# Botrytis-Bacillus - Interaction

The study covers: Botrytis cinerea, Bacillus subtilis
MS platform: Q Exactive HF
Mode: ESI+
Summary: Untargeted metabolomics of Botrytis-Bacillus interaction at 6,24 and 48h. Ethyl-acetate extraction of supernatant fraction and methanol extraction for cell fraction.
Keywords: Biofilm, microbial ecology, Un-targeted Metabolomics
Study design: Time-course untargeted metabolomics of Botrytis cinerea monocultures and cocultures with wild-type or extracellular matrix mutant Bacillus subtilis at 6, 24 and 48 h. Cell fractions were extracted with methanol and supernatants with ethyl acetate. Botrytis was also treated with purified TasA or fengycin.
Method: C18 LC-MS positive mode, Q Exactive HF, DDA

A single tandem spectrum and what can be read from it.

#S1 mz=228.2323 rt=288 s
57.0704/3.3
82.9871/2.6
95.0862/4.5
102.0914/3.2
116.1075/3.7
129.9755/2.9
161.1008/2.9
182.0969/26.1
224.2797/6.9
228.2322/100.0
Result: Ion C14H30NO+, likely [M+H]+ of C14H29NO; structure open.
